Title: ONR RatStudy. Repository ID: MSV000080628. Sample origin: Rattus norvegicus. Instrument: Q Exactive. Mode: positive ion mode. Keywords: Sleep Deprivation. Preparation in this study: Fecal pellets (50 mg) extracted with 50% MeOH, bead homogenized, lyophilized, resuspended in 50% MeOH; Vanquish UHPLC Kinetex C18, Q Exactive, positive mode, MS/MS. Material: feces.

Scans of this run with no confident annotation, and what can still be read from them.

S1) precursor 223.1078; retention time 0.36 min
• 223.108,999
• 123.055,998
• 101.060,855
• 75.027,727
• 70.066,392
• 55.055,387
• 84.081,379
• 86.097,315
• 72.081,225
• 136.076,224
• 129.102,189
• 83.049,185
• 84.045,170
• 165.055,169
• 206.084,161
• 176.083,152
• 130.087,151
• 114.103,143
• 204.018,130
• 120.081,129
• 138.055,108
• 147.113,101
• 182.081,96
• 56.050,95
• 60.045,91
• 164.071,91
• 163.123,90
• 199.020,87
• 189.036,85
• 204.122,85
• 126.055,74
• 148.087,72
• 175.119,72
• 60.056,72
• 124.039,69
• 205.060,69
C11H15N2O3+; most likely C11H15N2O3 as [M]+. No structure assigned. (p = 0.73).
Peaks:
  55.055 C4H7+
  56.050 C3H6N+
  60.045 C2H6NO+
  70.066 C4H8N+
  72.081 C4H10N+
  83.049 C5H7O+
  84.045 C4H6NO+
  84.081 C5H10N+
  86.097 C5H12N+
  101.060 C5H9O2+
  120.081 C8H10N+
  123.055 C6H7N2O+
  124.039 C6H6NO2+
  126.055 C6H8NO2+
  130.087 C6H12NO2+
  136.076 C8H10NO+
  138.055 C7H8NO2+
  164.071 C9H10NO2+
  165.055 C9H9O3+
  182.081 C9H12NO3+
  223.108 precursor
Ranked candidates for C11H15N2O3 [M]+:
  40% 5-(3-carbamoylpyridin-1-ium-1-yl)pentanoic acid, NC(=O)c1ccc[n+](CCCCC(=O)O)c1
  4% 5-(4-carbamoylpyridin-1-ium-1-yl)pentanoic acid, NC(=O)c1cc[n+](CCCCC(=O)O)cc1
  56% other

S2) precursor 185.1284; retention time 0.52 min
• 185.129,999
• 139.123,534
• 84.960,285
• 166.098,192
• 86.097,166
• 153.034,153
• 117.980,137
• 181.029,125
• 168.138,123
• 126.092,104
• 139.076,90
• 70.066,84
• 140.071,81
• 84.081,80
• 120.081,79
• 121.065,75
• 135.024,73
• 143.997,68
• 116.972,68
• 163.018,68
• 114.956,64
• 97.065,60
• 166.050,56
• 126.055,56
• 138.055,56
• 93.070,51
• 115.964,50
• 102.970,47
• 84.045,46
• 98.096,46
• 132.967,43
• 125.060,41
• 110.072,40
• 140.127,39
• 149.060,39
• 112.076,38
Tentative composition C9H17N2O2+.

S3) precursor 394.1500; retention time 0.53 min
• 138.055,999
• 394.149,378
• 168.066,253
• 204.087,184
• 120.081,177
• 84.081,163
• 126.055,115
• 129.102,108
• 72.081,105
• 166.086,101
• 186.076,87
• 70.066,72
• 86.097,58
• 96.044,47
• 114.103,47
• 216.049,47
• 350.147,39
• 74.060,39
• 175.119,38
Tentative composition C19H24NO8+. Class: Organooxygen compounds. (p = 0.55).
Peaks:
  70.066 C4H8N+
  72.081 C4H10N+
  84.081 C5H10N+
  86.097 C5H12N+
  96.044 C5H6NO+
  120.081 C8H10N+
  126.055 C6H8NO2+
  138.055 C7H8NO2+
  166.086 C9H12NO2+
  168.066 C8H10NO3+
  186.076 C8H12NO4+
  204.087 C8H14NO5+
  216.049 C8H10NO6+
  394.149 precursor
Ranked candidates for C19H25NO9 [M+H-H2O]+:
  20% COC(=O)C=Cc1ccc(OC2OC(CO)C(O)C(O)C2NC(C)=O)c(OC)c1
  80% other

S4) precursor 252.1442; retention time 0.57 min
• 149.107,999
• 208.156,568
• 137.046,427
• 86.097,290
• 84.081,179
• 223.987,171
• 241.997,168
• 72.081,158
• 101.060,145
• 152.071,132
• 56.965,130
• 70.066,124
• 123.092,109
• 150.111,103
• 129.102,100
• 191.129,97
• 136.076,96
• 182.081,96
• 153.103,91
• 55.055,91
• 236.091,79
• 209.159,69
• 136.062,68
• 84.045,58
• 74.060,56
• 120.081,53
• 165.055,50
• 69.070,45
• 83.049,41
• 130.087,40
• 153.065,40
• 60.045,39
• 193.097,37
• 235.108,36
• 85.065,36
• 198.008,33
Neutral losses: C6H12O6 to 72.081. Fragments with one fitting formula: 123.092 C7H11N2+, 86.097 C5H12N+, 84.081 C5H10N+, 74.060 C3H8NO+, 72.081 C4H10N+, 70.066 C4H8N+, 55.055 C4H7+. Formula: undetermined. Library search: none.

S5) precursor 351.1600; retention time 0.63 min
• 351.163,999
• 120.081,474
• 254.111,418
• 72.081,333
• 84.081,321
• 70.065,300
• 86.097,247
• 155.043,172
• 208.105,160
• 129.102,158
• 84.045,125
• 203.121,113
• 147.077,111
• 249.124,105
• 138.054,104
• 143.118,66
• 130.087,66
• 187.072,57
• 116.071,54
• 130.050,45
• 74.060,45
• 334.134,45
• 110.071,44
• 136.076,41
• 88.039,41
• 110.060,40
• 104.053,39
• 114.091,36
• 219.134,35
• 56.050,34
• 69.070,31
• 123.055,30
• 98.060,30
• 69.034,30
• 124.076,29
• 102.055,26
Fragments with one fitting formula: 130.050 C5H8NO3+, 120.081 C8H10N+, 116.071 C5H10NO2+, 102.055 C4H8NO2+, 88.039 C3H6NO2+, 86.097 C5H12N+, 84.081 C5H10N+, 84.045 C4H6NO+, 74.060 C3H8NO+, 72.081 C4H10N+, 70.065 C4H8N+, 69.070 C5H9+, 69.034 C4H5O+, 56.050 C3H6N+. Formula: undetermined. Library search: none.

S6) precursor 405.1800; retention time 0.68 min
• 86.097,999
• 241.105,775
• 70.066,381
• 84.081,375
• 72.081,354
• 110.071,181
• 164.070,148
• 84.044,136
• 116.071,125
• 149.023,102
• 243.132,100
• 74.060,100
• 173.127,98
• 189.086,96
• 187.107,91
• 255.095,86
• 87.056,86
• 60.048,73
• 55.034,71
Fragments with one fitting formula: 116.071 C5H10NO2+, 87.056 C3H7N2O+, 86.097 C5H12N+, 84.081 C5H10N+, 84.044 C4H6NO+, 74.060 C3H8NO+, 72.081 C4H10N+, 70.066 C4H8N+. Tentative formulas, best first: C16H29N4O6S+ 0.08. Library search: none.

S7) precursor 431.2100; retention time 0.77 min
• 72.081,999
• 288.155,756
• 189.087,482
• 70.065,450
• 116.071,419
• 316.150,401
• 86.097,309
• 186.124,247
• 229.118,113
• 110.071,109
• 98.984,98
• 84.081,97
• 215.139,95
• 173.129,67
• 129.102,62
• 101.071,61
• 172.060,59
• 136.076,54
Fragments with one fitting formula: 136.076 C8H10NO+, 116.071 C5H10NO2+, 101.071 C4H9N2O+, 86.097 C5H12N+, 84.081 C5H10N+, 72.081 C4H10N+, 70.065 C4H8N+. Formula: undetermined. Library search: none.

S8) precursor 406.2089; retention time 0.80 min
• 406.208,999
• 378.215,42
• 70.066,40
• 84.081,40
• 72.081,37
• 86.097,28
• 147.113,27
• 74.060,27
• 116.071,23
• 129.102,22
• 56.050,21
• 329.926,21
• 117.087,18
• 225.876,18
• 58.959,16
Tentative composition C19H28N5O5+. This ion alone may not settle the call. (p = 0.53).
Peaks:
  56.050 C3H6N+
  70.066 C4H8N+
  72.081 C4H10N+
  74.060 C3H8NO+
  84.081 C5H10N+
  86.097 C5H12N+
  116.071 C5H10NO2+
  129.102 C6H13N2O+
  147.113 C6H15N2O2+
  378.215 C18H28N5O4+
  406.208 precursor

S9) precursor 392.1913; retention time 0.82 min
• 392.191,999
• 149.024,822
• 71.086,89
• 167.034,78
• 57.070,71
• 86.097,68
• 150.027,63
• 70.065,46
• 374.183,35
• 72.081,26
Tentative composition C17H30NO9+. (p = 0.60).
Peaks:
  57.070 C4H9+
  71.086 C5H11+
  149.024 C8H5O3+
  167.034 C8H7O4+
  374.183 C17H28NO8+
  392.191 precursor

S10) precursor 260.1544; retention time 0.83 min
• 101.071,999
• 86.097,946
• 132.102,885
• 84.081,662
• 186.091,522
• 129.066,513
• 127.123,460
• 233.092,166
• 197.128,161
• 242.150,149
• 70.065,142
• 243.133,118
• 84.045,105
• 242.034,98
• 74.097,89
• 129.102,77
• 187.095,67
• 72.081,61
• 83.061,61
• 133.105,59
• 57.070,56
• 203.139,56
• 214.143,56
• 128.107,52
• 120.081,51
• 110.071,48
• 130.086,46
Fragments with one fitting formula: 127.123 C7H15N2+, 101.071 C4H9N2O+, 86.097 C5H12N+, 84.081 C5H10N+, 84.045 C4H6NO+, 83.061 C4H7N2+, 74.097 C4H12N+, 72.081 C4H10N+, 70.065 C4H8N+, 57.070 C4H9+. Formula: undetermined. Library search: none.

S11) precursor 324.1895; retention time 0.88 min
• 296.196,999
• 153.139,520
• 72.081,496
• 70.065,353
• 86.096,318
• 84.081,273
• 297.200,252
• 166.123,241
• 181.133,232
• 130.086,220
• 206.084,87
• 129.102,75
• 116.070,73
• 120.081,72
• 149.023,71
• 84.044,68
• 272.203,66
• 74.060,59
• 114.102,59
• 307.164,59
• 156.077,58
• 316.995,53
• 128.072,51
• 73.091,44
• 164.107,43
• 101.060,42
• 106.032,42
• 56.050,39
C14H27N3NaO4+; most likely C14H27N3O4 as [M+Na]+. No structure assigned. This ion alone may not settle the call. (p = 0.75).
Peaks:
  70.065 C4H8N+
  72.081 C4H10N+
  74.060 C3H8NO+
  84.044 C4H6NO+
  84.081 C5H10N+
  86.096 C5H12N+
  101.060 C5H9O2+
  114.102 C5H12N3+
  116.070 C5H10NO2+
  120.081 C8H10N+
  128.072 C6H10NO2+
  129.102 C6H13N2O+
  130.086 C6H12NO2+
  149.023 C8H5O3+
  153.139 C9H17N2+
  156.077 C6H10N3O2+
  164.107 C10H14NO+
  166.123 C10H16NO+
  181.133 C10H17N2O+
  296.196 C13H27N3NaO3+
  307.164 C14H24N2NaO4+

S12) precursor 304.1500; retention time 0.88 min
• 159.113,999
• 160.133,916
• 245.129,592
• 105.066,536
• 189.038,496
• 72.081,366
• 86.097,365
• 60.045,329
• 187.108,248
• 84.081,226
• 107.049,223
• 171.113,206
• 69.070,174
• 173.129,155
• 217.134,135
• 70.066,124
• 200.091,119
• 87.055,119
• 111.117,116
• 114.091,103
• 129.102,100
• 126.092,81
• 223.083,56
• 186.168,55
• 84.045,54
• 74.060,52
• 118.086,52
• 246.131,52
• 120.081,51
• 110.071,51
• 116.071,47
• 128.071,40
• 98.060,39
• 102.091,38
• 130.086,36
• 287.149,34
C12H22N3O6+; most likely C12H21N3O6 as [M+H]+. No structure assigned. This scan alone may not settle the call. (p = 0.81).
Peaks:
  60.045 C2H6NO+
  69.070 C5H9+
  70.066 C4H8N+
  72.081 C4H10N+
  74.060 C3H8NO+
  84.045 C4H6NO+
  84.081 C5H10N+
  86.097 C5H12N+
  87.055 C3H7N2O+
  105.066 C3H9N2O2+
  107.049 C7H7O+
  110.071 C5H8N3+
  111.117 C8H15+
  114.091 C6H12NO+
  116.071 C5H10NO2+
  118.086 C5H12NO2+
  120.081 C8H10N+
  126.092 C7H12NO+
  129.102 C6H13N2O+
  159.113 C7H15N2O2+
  160.133 C8H18NO2+
  171.113 C8H15N2O2+
  173.129 C8H17N2O2+
  187.108 C8H15N2O3+
  200.091 C9H14NO4+
Ranked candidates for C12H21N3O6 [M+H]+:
  11% Gly-Asp-Ile, CCC(C)C(NC(=O)C(CC(=O)O)NC(=O)CN)C(=O)O
  5% Gly-Asp-Leu, CC(C)CC(NC(=O)C(CC(=O)O)NC(=O)CN)C(=O)O
  3% Asp-Gly-Leu, CC(C)CC(NC(=O)CNC(=O)C(N)CC(=O)O)C(=O)O
  81% other

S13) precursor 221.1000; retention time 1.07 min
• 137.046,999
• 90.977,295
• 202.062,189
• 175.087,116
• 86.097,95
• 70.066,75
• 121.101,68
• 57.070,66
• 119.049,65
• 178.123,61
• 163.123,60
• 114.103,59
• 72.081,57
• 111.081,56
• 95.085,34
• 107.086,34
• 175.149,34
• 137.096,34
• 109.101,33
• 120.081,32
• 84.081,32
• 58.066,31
Fragments with one fitting formula: 121.101 C9H13+, 86.097 C5H12N+, 72.081 C4H10N+, 70.066 C4H8N+, 57.070 C4H9+. Formula: undetermined. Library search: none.

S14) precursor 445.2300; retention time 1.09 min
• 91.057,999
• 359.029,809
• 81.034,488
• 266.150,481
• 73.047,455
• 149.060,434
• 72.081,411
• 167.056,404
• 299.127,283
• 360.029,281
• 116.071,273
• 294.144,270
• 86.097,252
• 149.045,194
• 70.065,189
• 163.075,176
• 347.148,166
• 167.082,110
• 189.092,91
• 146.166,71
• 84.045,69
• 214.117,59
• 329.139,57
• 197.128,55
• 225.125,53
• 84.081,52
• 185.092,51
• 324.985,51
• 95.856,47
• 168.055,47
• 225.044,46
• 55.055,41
Fragments with one fitting formula: 146.166 C7H20N3+, 116.071 C5H10NO2+, 86.097 C5H12N+, 84.081 C5H10N+, 84.045 C4H6NO+, 72.081 C4H10N+, 70.065 C4H8N+. Formula: undetermined. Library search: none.

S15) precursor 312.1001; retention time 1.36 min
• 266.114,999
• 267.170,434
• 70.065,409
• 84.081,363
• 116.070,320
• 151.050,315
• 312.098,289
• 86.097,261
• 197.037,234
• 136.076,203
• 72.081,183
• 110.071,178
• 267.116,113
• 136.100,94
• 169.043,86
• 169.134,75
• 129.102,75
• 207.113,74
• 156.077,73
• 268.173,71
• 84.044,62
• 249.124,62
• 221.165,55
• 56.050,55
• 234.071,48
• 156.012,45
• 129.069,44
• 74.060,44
Tentative composition C13H18N3O4S+. (p = 0.66).
Peaks:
  56.050 C3H6N+
  70.065 C4H8N+
  72.081 C4H10N+
  74.060 C3H8NO+
  84.044 C4H6NO+
  84.081 C5H10N+
  86.097 C5H12N+
  110.071 C5H8N3+
  116.070 C5H10NO2+
  129.069 C10H9+
  129.102 C6H13N2O+
  136.076 C8H10NO+
  151.050 C7H7N2O2+
  156.012 C6H6NO2S+
  156.077 C6H10N3O2+
  169.043 C7H9N2OS+
  197.037 C8H9N2O2S+
  207.113 C11H15N2O2+
  249.124 C13H17N2O3+
  266.114 C12H16N3O4+
  312.098 precursor

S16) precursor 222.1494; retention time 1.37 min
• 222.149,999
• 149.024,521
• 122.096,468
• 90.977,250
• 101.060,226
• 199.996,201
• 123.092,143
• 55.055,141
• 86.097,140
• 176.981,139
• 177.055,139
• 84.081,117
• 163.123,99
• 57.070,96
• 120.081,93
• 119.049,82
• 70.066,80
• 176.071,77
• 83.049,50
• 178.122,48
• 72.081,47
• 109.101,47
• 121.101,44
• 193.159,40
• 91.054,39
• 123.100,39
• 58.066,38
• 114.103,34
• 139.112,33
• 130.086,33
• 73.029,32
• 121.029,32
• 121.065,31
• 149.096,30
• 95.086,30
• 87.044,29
Tentative composition C13H20NO2+. This scan alone may not settle the call.
